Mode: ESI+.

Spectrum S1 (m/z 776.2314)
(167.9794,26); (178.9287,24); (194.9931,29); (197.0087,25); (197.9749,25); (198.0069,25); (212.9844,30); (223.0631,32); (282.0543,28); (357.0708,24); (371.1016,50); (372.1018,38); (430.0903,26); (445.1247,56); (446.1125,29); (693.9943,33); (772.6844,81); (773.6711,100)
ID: Reads as siloxane background ion. A better scan would help confirm this. Estimated probability 0.93. Elutes at 531 s.

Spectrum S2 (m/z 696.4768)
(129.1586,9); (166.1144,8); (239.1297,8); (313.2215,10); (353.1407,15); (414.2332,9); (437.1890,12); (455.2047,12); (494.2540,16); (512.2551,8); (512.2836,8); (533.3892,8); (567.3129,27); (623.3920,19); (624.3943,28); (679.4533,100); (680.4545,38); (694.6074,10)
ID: Tentative composition C42H67NO5P+. Another ion of the same compound would help confirm this. Elutes at 538 s.

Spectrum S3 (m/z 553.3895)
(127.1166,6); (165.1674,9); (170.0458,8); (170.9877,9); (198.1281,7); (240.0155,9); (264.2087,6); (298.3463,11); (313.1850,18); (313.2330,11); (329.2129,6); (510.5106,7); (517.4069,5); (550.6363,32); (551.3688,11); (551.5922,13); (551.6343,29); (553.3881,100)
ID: Tentative composition C33H54NaO5+. A better scan would help confirm this. Elutes at 544 s.

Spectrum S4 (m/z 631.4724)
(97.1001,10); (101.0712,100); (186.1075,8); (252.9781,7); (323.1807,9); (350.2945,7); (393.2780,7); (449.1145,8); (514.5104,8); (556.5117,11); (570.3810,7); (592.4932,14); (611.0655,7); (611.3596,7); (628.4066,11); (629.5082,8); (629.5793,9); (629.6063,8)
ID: Small ions: 101.0712 C4H9N2O+, 97.1001 C7H13+. Formula: undetermined. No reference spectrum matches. Elutes at 550 s.

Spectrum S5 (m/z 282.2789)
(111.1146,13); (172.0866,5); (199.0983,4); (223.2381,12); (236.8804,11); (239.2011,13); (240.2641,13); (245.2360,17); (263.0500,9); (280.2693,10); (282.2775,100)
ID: Ion formula C18H36NO+; adduct and structure open. A better scan would help confirm this. Elutes at 552 s.

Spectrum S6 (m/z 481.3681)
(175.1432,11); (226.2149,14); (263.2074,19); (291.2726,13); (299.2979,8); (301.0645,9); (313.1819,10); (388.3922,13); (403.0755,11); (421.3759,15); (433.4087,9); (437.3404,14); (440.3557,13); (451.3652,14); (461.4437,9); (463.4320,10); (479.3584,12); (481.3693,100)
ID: Tentative composition C27H54NaO3S+. Another ion of the same compound would help confirm this. Elutes at 541 s.

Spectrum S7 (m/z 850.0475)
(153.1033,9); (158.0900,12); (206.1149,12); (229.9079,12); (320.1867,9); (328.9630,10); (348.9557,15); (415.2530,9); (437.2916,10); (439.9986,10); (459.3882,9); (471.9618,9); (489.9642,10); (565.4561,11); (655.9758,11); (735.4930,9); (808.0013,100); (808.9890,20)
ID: Mass differences fit C3H6 to 808.0013. Small ions: 153.1033 C8H13N2O+. Formula: undetermined. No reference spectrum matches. Elutes at 547 s.

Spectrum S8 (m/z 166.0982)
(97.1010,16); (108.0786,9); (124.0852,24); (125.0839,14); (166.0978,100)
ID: Tentative composition C8H12N3O+. A better scan would help confirm this. Elutes at 547 s.

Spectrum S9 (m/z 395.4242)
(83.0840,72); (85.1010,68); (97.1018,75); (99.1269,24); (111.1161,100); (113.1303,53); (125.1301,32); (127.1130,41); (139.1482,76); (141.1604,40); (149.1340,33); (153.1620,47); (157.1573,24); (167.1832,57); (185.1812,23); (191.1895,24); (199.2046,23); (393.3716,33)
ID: Tentative composition C27H55O+. A better scan would help confirm this. Some main peaks are unassigned, so the spectrum may be mixed. Elutes at 546 s.

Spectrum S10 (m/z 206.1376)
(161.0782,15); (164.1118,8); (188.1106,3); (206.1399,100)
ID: Tentative composition C9H20NO4+. A better scan would help confirm this. Elutes at 531 s.

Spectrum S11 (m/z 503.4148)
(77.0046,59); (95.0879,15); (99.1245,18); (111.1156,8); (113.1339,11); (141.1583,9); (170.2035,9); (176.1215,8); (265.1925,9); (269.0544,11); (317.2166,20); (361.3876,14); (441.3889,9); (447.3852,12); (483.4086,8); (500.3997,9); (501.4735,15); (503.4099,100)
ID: Mass differences fit HF to 483.4086. Formula: undetermined. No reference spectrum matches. Elutes at 555 s.

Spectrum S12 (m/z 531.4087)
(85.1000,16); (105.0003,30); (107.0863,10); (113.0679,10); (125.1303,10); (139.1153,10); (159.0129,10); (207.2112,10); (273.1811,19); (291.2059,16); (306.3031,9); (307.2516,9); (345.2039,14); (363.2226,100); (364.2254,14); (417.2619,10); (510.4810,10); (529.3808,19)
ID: Tentative composition C30H59O5S+. Elutes at 537 s.

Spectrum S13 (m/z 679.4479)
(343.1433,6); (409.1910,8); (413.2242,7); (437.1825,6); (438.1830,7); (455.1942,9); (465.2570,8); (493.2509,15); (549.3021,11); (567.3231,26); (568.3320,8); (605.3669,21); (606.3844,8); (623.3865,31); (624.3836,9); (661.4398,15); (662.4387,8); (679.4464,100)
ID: Tentative composition C42H64O5P+. A better scan would help confirm this. Estimated probability 0.80. Elutes at 536 s.
Peak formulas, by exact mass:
- 343.1433 = C20H24O3P+
- 409.1910 = C25H30O3P+
- 413.2242 = C25H34O3P+
- 465.2570 = C29H38O3P+
- 493.2509 = C30H38O4P+
- 567.3231 = C34H48O5P+
- 568.3320 = C34H49O5P+•
- 606.3844 = C38H55O4P+•
- 623.3865 = C38H56O5P+ (C4H8 lost)
- 661.4398 = C42H62O4P+ (H2O lost)
- 679.4464 = C42H64O5P+ precursor

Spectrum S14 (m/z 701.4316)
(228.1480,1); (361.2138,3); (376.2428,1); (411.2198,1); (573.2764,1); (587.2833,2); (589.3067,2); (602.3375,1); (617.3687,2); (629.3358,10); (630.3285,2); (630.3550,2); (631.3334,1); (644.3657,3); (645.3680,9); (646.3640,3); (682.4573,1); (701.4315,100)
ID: Tentative composition C42H63NaO5P+. Another ion of the same compound would help confirm this. Estimated probability 0.77. Elutes at 538 s.
Peak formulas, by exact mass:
- 228.1480 = C14H21NaO+•
- 573.2764 = C33H43NaO5P+
- 589.3067 = C34H47NaO5P+
- 617.3687 = C37H55NaO4P+ (C5H8O lost)
- 629.3358 = C37H51NaO5P+ (C5H12 lost)
- 645.3680 = C38H55NaO5P+ (C4H8 lost)
- 701.4315 = C42H63NaO5P+ precursor

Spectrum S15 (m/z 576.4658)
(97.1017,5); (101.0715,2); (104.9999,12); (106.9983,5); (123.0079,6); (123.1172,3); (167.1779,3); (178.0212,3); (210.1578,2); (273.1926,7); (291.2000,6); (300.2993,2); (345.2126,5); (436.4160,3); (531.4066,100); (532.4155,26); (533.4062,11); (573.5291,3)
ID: Tentative composition C32H66NO5S+. A better scan would help confirm this. Estimated probability 0.80. Elutes at 541 s.
Peak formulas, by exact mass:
- 97.1017 = C7H13+
- 104.9999 = C3H5O2S+
- 106.9983 = C2H3O5+
- 291.2000 = C15H31O3S+
- 531.4066 = C30H59O5S+ (C2H7N lost)

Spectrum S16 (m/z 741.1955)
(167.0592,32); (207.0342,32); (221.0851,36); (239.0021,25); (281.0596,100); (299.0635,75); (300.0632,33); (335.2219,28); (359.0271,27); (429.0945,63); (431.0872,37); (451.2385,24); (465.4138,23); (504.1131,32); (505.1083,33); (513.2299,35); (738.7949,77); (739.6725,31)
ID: Reads as siloxane background ion. A better scan would help confirm this. Estimated probability 0.93. Elutes at 531 s.

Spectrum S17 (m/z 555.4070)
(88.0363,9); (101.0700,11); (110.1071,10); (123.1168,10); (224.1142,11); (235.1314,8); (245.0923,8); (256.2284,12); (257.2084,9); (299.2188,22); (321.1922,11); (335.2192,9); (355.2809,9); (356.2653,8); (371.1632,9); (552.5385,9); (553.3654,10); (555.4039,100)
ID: Small ions: 123.1168 C9H15+, 101.0700 C4H9N2O+. Formula: undetermined. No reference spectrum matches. Elutes at 532 s.

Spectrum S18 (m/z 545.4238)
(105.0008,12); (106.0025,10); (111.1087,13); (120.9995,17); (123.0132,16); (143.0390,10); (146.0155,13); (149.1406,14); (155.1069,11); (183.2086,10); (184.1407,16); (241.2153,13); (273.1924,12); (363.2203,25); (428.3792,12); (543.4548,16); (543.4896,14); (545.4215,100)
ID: Small ions: 155.1069 C9H15O2+, 149.1406 C5H17N4O+. Formula: undetermined. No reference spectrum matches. Elutes at 550 s.

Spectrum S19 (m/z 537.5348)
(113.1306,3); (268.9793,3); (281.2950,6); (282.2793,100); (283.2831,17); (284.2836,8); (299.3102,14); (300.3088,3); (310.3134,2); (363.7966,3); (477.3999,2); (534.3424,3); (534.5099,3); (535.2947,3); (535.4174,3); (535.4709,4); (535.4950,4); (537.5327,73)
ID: Tentatively N-[2-(hexadecanoylamino)ethyl]hexadecanamide, CCCCCCCCCCCCCCCC(=O)NCCNC(=O)CCCCCCCCCCCCCCC or a related isomer (C34H68N2O2, [M+H]+). Likely class: Fatty Acyls. Estimated probability 0.69. Elutes at 542 s.
Peak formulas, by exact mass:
- 281.2950 = C18H37N2+
- 282.2793 = C18H36NO+
- 537.5327 = C34H69N2O2+ precursor
Structure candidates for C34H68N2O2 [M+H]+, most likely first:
- 69% N-[2-(hexadecanoylamino)ethyl]hexadecanamide, CCCCCCCCCCCCCCCC(=O)NCCNC(=O)CCCCCCCCCCCCCCC
- 31% not listed

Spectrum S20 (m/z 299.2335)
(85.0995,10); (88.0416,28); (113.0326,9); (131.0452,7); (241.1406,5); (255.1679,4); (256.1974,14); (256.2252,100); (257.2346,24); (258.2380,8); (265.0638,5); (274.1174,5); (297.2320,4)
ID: Candidate ion formulas, none certain: C16H31N2O3+ (score 0.30, explains 37%). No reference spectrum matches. Elutes at 530 s.

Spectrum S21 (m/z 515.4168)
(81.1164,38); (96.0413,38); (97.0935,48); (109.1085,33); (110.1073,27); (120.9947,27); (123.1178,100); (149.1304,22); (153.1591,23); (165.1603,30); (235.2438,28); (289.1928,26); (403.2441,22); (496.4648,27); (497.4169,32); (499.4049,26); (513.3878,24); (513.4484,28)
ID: Tentative composition C30H59O4S+. A better scan would help confirm this. Some main peaks are unassigned, so the spectrum may be mixed. Elutes at 544 s.

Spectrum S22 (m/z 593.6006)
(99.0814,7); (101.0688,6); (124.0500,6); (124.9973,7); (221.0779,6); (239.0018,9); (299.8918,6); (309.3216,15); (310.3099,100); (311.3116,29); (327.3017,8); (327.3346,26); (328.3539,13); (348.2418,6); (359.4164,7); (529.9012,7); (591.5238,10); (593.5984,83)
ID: Tentative composition C38H77N2O2+. Estimated probability 0.64. Elutes at 554 s.
Peak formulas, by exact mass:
- 99.0814 = C6H11O+
- 310.3099 = C20H40NO+
- 327.3017 = C19H39N2O2+
- 327.3346 = C20H43N2O+
- 593.5984 = C38H77N2O2+ precursor
Structure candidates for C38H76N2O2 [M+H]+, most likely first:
- 45% CCCCCCCCCCCCCCCCCC(=O)NCCNC(=O)CCCCCCCCCCCCCCCCC
- 55% not listed

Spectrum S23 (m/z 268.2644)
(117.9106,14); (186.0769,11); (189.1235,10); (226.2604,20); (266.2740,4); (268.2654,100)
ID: Tentative composition C17H34NO+. A better scan would help confirm this. Elutes at 555 s.

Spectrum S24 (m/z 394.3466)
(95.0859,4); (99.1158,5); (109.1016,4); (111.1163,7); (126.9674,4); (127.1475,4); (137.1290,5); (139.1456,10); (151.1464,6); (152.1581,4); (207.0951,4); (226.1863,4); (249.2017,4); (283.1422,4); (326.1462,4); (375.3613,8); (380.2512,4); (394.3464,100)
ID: Small ions: 127.1475 C9H19+, 111.1163 C8H15+, 109.1016 C8H13+, 99.1158 C7H15+, 95.0859 C7H11+. Formula: undetermined. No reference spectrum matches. Elutes at 530 s.

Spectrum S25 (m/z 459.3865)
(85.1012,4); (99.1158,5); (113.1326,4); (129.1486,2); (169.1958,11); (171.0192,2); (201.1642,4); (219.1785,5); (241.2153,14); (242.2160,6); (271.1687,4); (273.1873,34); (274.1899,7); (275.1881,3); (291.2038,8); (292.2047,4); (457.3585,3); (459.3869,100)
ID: Tentative composition C27H55O3S+. Estimated probability 0.70. Elutes at 541 s.
Peak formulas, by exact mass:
- 85.1012 = C6H13+
- 99.1158 = C7H15+
- 113.1326 = C8H17+
- 169.1958 = C12H25+
- 201.1642 = C15H21+
- 219.1785 = C12H27OS+
- 241.2153 = C15H29O2+
- 273.1873 = C15H29O2S+
- 459.3869 = C27H55O3S+ precursor
Structure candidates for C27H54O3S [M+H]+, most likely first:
- 13% CCCCCCCCCCCCOC(=O)CCS(=O)CCCCCCCCCCCC (in silico)
- 87% not listed

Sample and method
Organism: Homo sapiens
Mass spectrometer: maXis
Study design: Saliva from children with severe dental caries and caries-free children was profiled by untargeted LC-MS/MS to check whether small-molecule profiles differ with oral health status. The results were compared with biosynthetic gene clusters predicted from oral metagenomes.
Sample: extract: methanol-water (4:1); dentition stage: Mixed; clinical group: severe dental caries; method: C18 reverse phase, ESI positive, maXis; material: saliva
Dataset: Children Saliva
Keywords: Saliva Childhood Caries Health
